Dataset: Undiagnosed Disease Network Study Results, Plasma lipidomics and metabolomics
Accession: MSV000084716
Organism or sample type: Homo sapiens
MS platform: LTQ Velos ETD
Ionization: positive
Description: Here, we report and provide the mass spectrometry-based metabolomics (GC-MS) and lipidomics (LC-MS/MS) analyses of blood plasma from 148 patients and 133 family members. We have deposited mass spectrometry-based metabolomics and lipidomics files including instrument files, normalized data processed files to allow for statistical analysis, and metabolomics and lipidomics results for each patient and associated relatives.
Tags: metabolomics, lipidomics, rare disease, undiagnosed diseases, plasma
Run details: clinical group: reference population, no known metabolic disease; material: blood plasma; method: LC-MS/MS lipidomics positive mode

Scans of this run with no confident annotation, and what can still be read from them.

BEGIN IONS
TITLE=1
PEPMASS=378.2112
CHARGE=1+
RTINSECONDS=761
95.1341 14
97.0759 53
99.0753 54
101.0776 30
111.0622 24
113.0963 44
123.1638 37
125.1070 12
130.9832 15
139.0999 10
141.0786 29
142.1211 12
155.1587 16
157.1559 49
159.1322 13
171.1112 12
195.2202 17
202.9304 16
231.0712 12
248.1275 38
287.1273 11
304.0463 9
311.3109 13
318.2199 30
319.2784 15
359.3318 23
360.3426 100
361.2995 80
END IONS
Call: Ion formula probably C17H32NO8+. This scan alone may not settle the call. Some main peaks are unassigned, so the spectrum may be mixed.

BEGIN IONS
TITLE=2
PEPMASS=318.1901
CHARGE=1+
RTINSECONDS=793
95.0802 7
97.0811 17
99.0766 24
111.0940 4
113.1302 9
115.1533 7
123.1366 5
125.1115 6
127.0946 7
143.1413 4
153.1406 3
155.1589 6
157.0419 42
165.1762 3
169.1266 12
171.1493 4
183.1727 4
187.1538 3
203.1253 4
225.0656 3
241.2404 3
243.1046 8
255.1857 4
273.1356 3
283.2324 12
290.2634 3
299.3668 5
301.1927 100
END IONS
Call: Ion formula probably C15H28NO6+. This scan alone may not settle the call. Some main peaks are unassigned, so the spectrum may be mixed.

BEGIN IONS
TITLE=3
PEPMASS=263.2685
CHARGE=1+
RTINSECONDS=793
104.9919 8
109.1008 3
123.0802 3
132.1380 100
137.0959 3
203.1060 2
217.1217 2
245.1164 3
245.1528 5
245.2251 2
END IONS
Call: Ion formula probably C14H35N2O2+.
Fragment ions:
- 132.1380 C7H18NO+

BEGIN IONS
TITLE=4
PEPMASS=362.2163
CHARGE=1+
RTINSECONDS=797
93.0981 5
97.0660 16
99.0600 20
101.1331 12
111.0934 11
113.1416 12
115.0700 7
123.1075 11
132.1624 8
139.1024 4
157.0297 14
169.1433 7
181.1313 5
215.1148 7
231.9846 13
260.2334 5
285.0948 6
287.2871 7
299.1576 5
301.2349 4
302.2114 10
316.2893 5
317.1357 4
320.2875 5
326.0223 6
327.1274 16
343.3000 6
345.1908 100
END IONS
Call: The ion is C17H32NO7+. This scan alone may not settle the call.

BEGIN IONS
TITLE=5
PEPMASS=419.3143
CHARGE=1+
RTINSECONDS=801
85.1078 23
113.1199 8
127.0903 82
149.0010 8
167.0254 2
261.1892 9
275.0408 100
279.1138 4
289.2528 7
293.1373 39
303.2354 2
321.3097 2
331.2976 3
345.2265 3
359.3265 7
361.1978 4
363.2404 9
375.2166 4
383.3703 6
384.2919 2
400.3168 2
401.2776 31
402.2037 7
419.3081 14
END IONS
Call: Ion formula probably C26H43O4+. Some main peaks are unassigned, so the spectrum may be mixed.

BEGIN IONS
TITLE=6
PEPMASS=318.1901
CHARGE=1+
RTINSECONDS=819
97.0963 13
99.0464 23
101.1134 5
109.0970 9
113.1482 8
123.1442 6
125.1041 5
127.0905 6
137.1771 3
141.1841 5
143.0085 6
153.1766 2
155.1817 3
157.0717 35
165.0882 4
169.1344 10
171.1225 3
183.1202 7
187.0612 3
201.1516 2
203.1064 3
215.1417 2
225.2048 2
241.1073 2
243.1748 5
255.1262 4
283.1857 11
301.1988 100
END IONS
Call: The ion is C15H28NO6+. This scan alone may not settle the call. Some main peaks are unassigned, so the spectrum may be mixed.

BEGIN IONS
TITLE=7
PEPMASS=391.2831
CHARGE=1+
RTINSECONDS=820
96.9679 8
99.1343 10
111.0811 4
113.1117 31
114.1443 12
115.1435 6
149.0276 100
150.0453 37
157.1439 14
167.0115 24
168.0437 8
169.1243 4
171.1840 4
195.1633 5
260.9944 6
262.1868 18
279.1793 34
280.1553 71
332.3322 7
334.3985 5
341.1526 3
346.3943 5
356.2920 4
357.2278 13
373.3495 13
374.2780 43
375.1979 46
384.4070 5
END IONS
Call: Ion formula probably C24H39O4+. Some main peaks are unassigned, so the spectrum may be mixed.

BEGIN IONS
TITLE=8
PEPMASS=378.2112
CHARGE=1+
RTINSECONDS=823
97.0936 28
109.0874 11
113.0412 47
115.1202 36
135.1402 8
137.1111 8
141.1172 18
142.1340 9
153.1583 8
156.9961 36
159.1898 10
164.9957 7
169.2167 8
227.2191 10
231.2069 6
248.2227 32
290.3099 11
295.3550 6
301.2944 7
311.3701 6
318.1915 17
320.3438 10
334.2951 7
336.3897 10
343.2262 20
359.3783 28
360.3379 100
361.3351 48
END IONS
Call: Ion formula probably C17H32NO8+. This scan alone may not settle the call. Some main peaks are unassigned, so the spectrum may be mixed.

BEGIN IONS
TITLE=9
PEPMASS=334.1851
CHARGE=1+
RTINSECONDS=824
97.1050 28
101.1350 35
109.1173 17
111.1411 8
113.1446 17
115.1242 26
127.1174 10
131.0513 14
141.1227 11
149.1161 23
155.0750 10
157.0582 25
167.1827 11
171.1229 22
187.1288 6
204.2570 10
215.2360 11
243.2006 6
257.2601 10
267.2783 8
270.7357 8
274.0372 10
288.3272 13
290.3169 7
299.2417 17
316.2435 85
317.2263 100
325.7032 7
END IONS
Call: The ion is C15H28NO7+. This scan alone may not settle the call. Some main peaks are unassigned, so the spectrum may be mixed.

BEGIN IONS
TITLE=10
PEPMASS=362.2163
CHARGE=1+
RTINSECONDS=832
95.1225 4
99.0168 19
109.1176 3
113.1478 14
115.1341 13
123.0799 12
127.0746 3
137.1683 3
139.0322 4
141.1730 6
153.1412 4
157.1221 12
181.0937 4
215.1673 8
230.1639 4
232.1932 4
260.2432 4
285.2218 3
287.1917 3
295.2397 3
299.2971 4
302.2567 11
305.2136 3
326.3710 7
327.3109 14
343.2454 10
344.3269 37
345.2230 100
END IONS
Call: The ion is C17H32NO7+. This scan alone may not settle the call. Some main peaks are unassigned, so the spectrum may be mixed.

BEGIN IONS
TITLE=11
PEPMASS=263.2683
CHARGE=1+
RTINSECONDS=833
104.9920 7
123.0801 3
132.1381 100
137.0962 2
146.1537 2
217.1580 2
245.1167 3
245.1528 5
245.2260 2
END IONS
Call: Ion formula probably C14H35N2O2+.
Fragment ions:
- 132.1381 C7H18NO+

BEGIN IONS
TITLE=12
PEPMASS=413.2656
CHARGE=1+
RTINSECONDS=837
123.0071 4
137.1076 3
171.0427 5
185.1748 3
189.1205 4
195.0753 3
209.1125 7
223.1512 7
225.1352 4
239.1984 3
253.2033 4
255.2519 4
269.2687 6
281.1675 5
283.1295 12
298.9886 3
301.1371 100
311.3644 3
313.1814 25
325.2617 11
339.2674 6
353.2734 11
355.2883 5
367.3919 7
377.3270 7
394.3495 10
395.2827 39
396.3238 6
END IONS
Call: Ion formula probably C24H38NaO4+.

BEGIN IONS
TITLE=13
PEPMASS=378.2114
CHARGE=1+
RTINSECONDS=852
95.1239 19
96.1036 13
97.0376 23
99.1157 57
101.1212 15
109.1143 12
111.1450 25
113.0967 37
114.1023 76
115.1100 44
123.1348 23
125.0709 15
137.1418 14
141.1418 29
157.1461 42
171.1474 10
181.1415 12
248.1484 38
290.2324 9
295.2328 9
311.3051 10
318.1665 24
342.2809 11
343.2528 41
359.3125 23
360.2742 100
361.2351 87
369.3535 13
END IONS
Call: Small ions: 125.0709 C6H9N2O+, 114.1023 C5H12N3+.

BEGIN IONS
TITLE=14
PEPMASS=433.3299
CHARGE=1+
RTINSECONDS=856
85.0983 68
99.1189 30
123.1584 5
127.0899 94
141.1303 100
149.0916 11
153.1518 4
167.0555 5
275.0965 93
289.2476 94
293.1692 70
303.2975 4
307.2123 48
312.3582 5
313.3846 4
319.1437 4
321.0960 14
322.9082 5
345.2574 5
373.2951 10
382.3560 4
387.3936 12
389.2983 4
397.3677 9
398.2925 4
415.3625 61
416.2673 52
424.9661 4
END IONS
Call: Ion formula probably C27H45O4+. This scan alone may not settle the call. Some main peaks are unassigned, so the spectrum may be mixed.

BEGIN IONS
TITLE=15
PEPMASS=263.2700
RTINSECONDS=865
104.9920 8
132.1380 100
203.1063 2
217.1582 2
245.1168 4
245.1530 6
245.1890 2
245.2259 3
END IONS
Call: Ion formula probably C14H35N2O2+.
Fragment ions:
- 132.1380 C7H18NO+

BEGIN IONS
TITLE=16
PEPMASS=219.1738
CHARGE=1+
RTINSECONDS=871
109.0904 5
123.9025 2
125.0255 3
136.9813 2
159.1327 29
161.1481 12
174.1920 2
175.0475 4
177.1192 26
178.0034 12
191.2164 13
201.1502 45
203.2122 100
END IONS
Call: Ion formula probably C15H23O+. This scan alone may not settle the call. Some main peaks are unassigned, so the spectrum may be mixed.

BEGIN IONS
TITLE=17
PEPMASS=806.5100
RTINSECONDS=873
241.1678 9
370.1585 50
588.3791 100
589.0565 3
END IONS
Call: Ion formula probably C48H69N3NaO6+. This scan alone may not settle the call.
Ranked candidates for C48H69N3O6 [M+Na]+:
- 0.28 Irganox 3114, CC(C)(C)c1cc(Cn2c(=O)n(Cc3cc(C(C)(C)C)c(O)c(C(C)(C)C)c3)c(=O)n(Cc3cc(C(C)(C)C)c(O)c(C(C)(C)C)c3)c2=O)cc(C(C)(C)C)c1O
- 0.72 none of these
Fragment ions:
- 241.1678 C14H22N2Na+
- 370.1585 C28H20N+

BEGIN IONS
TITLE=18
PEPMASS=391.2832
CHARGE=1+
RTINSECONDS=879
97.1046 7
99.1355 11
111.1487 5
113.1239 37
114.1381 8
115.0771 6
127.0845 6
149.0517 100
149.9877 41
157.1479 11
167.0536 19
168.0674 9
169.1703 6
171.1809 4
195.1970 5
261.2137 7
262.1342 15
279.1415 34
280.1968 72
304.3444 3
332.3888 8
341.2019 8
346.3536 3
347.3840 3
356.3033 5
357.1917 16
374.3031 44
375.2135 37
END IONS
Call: Ion formula probably C24H39O4+. This scan alone may not settle the call. Some main peaks are unassigned, so the spectrum may be mixed.

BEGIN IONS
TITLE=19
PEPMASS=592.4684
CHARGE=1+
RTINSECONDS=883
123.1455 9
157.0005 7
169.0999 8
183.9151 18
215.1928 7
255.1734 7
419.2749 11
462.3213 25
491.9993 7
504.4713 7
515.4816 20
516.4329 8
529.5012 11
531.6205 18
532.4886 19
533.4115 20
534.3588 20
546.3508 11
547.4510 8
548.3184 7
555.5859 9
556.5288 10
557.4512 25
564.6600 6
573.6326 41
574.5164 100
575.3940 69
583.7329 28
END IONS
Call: The ion is C32H67NO6P+. This scan alone may not settle the call. Some main peaks are unassigned, so the spectrum may be mixed.
